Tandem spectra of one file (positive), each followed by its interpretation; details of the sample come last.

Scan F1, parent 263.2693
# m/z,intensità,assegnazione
132.138,100,C7H18NO+
245.226,5,
263.268,4,C14H35N2O2+ precursor
146.154,3,
104.992,3,
123.116,2,
Best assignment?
Ion formula probably C14H35N2O2+. tR 24.0 min.

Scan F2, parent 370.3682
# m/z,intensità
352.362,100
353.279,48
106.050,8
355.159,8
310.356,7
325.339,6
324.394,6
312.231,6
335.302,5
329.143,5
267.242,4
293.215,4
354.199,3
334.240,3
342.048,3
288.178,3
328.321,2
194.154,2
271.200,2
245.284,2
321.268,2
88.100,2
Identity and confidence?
Ion formula probably C23H48NO2+. Another ion of the same compound would help confirm this. tR 24.1 min.

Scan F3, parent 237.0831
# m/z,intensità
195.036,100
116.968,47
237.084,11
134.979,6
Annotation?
Reads as calcium adduct ion (CaC8H21O3S+). tR 24.1 min.

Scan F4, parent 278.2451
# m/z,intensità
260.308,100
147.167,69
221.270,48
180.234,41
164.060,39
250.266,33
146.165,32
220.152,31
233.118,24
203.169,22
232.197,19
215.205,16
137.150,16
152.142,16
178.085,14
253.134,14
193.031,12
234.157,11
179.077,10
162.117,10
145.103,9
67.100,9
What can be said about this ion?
Ion formula probably C16H33NNaO+. Another ion of the same compound would help confirm this. Much of the strong signal is not assigned to this ion. tR 24.3 min.

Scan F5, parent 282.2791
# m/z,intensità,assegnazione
282.279,100,C18H36NO+ precursor
247.242,23,C18H31+
97.101,20,C7H13+
265.253,16,C18H33O+
135.117,13,C10H15+
95.085,11,C7H11+
114.091,11,C6H12NO+
149.133,10,C11H17+
111.117,10,C8H15+
121.101,9,C9H13+
109.101,9,C8H13+
100.075,8,C5H10NO+
128.107,7,C7H14NO+
111.080,7,C7H11O+
163.148,7,
142.123,6,C8H16NO+
125.096,6,C8H13O+
177.164,5,
156.138,5,C9H18NO+
139.112,5,C9H15O+
107.086,4,C8H11+
97.064,4,C6H9O+
Identity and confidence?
A weak lead: FA 18:1 amide, C18H35NO, [M+H]+. tR 24.5 min.

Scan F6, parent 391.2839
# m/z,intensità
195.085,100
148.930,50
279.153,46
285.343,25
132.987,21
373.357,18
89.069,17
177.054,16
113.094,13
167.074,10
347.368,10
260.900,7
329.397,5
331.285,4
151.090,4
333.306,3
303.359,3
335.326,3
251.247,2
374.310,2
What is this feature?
Ion formula probably C24H39O4+. Much of the strong signal is not assigned to this ion. tR 24.6 min.

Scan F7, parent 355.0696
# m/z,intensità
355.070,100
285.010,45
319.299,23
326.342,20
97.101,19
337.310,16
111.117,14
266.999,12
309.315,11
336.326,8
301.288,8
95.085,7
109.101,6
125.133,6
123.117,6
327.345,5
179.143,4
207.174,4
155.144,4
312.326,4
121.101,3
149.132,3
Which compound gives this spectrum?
Reads as siloxane background ion. tR 24.6 min.

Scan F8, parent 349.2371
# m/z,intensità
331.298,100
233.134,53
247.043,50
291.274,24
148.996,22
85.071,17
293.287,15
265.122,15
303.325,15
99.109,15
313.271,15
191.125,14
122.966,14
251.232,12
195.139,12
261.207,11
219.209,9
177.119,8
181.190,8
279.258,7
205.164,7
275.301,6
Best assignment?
Ion formula probably C21H33O4+. Much of the strong signal is not assigned to this ion. tR 24.7 min.

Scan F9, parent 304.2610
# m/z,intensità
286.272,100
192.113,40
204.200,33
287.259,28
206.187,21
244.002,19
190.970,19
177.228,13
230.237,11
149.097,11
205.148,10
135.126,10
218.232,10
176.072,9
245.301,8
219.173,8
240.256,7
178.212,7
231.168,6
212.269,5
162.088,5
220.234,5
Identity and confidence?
Composition C18H35NNaO+; not identified further. Another ion of the same compound would help confirm this. Much of the strong signal is not assigned to this ion. tR 24.7 min.

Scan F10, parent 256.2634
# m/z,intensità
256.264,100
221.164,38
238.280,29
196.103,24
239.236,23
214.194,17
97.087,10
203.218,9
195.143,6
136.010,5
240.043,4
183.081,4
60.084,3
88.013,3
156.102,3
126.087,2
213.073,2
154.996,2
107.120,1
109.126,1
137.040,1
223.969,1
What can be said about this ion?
Ion formula probably C16H34NO+. tR 24.8 min.

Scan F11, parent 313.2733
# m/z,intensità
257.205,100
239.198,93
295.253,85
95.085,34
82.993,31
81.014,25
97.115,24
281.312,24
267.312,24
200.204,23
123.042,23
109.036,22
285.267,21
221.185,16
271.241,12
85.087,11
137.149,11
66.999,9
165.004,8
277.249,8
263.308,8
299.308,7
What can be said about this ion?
Ion formula probably C19H37O3+. Much of the strong signal is not assigned to this ion. tR 24.9 min.

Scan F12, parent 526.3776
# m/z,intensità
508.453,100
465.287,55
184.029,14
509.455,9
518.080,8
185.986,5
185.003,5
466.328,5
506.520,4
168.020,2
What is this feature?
Ion formula probably C26H55NO7P+. What was isolated is the M+2 isotope of that ion. tR 24.9 min.

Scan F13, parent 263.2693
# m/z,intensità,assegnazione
132.138,100,C7H18NO+
245.226,4,
109.100,4,
123.116,3,
222.978,2,
137.131,2,
Annotation?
Ion formula probably C14H35N2O2+. tR 25.0 min.

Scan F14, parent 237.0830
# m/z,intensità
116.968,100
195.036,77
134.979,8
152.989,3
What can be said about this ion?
Reads as calcium adduct ion (CaC8H21O3S+). tR 25.2 min.

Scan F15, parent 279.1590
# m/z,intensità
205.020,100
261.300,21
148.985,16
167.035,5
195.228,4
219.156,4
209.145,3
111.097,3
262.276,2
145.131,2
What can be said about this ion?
Composition C16H23O4+; not identified further. A better scan would help confirm this. Much of the strong signal is not assigned to this ion. tR 25.3 min.

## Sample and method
Organism: Homo sapiens
Acquired on: LTQ Orbitrap Velos
Treatment: icMERS-CoV infection
Time: 0 h
Material: primary lung fibroblasts
Method: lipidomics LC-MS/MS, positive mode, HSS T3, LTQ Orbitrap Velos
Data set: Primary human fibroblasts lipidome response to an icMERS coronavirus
